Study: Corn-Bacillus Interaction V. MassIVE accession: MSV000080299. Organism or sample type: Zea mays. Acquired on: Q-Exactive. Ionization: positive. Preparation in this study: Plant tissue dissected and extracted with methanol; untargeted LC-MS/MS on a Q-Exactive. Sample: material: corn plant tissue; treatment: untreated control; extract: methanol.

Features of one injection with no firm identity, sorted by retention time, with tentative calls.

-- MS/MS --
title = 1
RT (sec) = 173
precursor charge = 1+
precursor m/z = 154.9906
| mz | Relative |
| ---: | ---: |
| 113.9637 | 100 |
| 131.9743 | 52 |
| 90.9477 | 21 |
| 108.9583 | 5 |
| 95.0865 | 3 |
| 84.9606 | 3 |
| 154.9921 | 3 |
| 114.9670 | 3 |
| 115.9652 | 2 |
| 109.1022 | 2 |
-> Reads as inorganic or metal-containing ion. Confidence 0.80.

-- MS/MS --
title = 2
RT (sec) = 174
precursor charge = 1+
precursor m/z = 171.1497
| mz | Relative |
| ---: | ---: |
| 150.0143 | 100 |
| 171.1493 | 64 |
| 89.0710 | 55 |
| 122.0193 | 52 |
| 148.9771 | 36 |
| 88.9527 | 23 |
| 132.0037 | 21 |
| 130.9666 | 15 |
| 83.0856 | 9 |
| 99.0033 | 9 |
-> Ion formula probably C9H19N2O+. This spectrum alone may not be enough to confirm it. Much of the strong signal is not assigned to this ion.

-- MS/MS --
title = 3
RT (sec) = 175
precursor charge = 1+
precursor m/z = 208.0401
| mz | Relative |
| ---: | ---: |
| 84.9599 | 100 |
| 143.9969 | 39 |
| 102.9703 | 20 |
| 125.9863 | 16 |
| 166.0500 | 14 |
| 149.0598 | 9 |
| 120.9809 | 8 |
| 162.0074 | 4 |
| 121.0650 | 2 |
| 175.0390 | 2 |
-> Reads as calcium adduct ion (CaC7H10N3O2+). Confidence 0.80.

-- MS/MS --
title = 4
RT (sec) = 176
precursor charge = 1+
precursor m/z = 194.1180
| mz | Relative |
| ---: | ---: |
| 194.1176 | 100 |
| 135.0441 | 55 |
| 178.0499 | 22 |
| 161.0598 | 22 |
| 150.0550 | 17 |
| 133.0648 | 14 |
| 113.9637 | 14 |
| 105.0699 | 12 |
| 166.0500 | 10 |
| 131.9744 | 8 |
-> Ion C11H16NO2+, likely [M+H]+ of C11H15NO2; structure open. Confidence 0.70.
Annotated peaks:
105.0699 C8H9+ (C3H7NO2 lost)
133.0648 C9H9O+ (C2H7NO lost)
135.0441 C8H7O2+ (C3H9N lost)
150.0550 C8H8NO2+ (C3H8 lost)
194.1176 C11H16NO2+ (precursor)

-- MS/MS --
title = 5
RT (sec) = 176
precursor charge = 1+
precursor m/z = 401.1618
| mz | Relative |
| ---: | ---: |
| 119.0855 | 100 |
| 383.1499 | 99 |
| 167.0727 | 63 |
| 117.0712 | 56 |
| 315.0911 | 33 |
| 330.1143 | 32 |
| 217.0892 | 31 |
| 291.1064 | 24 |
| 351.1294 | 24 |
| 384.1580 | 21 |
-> Low-mass fragments fit 119.0855 C9H11+. No confident formula. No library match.

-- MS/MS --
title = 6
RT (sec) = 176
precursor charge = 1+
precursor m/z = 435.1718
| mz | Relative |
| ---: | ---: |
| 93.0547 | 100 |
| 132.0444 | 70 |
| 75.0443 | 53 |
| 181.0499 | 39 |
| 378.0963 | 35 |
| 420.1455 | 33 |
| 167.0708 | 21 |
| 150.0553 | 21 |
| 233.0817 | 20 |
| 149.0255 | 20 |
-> Low-mass fragments fit 167.0708 C9H11O3+, 93.0547 C3H9O3+, 75.0443 C3H7O2+. No confident formula. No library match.

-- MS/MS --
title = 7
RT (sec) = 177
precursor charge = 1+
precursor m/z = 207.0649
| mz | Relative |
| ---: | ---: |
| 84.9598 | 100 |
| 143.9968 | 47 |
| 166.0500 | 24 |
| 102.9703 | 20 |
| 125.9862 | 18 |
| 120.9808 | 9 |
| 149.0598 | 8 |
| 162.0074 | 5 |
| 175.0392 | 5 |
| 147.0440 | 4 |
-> Reads as calcium adduct ion (CaC5H15N2O4+). Confidence 0.87.

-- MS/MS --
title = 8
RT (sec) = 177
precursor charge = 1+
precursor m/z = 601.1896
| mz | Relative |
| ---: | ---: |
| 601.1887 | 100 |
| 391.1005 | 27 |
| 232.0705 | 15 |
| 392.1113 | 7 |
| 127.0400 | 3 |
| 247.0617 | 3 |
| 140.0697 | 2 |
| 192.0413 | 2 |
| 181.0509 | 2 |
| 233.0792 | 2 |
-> Ion formula probably C28H34NaO13+. Confidence 0.80.
Annotated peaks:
127.0400 C6H7O3+
232.0705 C11H13NaO4+•
233.0792 C11H14NaO4+
391.1005 C17H20NaO9+
392.1113 C19H20O9+•
601.1887 C28H34NaO13+ (precursor)

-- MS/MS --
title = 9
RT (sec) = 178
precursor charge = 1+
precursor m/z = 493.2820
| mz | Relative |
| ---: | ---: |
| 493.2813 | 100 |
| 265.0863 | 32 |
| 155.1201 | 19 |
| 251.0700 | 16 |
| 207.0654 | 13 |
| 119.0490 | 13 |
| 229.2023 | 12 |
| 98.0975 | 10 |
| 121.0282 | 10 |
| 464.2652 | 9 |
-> Tentatively O=C1C2c3cc(ccc3OC2c2ccc(O)cc2)C2CC(O)=NCCCN1CCCCNCCCN2 or a related isomer (C28H36N4O4, [M+H]+). Likely class: 2-arylbenzofuran flavonoids. A better scan would help confirm this. Confidence 0.51.
Chance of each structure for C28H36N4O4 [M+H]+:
O=C1C2c3cc(ccc3OC2c2ccc(O)cc2)C2CC(O)=NCCCN1CCCCNCCCN2 0.30
O=C1CC2NCCCCNCCCN(CCCN1)C(=O)C1c3cc2ccc3OC1c1ccc(O)cc1 0.07
O=C1CC2NCCCNCCCCN(CCCN1)C(=O)C=Cc1ccc(O)c(c1)Oc1ccc2cc1 0.06
O=C1CC2NCCCNCCCCN(CCCN1)C(=O)C1c3c(cccc32)OC1c1ccc(O)cc1 0.05
not listed 0.52
Annotated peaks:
119.0490 C8H7O+
121.0282 C7H5O2+
207.0654 C11H11O4+
229.2023 C11H25N4O+
251.0700 C16H11O3+
265.0863 C17H13O3+
493.2813 C28H37N4O4+ (precursor)

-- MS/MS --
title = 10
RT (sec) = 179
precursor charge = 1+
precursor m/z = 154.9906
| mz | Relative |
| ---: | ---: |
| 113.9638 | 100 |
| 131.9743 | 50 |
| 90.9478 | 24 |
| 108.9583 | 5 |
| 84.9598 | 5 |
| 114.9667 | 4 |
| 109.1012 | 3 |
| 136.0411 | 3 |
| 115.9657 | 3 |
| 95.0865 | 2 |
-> Reads as inorganic or metal-containing ion. Confidence 0.80.

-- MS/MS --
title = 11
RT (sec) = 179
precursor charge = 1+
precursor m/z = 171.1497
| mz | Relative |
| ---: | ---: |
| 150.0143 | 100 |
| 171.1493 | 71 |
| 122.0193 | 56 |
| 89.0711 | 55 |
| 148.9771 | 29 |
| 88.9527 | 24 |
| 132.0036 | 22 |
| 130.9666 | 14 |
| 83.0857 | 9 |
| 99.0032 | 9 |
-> Ion formula probably C9H19N2O+. This spectrum alone may not be enough to confirm it. Much of the strong signal is not assigned to this ion.

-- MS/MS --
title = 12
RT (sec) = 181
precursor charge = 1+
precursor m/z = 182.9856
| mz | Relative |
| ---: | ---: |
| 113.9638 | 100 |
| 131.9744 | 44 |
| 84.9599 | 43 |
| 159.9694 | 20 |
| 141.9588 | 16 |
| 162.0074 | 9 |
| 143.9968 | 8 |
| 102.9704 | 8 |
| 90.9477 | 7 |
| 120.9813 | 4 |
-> Reads as inorganic or metal-containing ion. Confidence 0.80.

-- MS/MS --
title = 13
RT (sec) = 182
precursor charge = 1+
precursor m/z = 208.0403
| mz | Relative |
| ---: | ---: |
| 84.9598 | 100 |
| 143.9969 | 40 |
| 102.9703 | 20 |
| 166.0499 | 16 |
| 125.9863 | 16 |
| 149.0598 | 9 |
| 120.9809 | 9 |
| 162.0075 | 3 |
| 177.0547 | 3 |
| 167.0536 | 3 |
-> Reads as calcium adduct ion (CaC7H10N3O2+). A better scan would help confirm this. Confidence 0.66.

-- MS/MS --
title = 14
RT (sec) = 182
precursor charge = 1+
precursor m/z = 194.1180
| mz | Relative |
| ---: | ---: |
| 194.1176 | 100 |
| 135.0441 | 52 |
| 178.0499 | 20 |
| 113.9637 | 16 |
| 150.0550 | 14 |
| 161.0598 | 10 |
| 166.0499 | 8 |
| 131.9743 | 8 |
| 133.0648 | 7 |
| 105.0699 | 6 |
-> Ion C11H16NO2+, likely [M+H]+ of C11H15NO2; structure open. Confidence 0.72.
Annotated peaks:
105.0699 C8H9+ (C3H7NO2 lost)
133.0648 C9H9O+ (C2H7NO lost)
135.0441 C8H7O2+ (C3H9N lost)
150.0550 C8H8NO2+ (C3H8 lost)
194.1176 C11H16NO2+ (precursor)

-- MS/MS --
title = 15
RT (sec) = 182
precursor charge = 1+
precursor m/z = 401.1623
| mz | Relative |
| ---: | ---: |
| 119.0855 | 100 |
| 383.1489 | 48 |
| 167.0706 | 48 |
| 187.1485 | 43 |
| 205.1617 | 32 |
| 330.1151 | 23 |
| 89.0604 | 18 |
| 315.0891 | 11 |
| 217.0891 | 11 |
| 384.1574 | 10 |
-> Low-mass fragments fit 119.0855 C9H11+, 89.0604 C4H9O2+. Often a marker: 89.0604 (polyethylene glycol unit); isomers are possible. No confident formula. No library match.
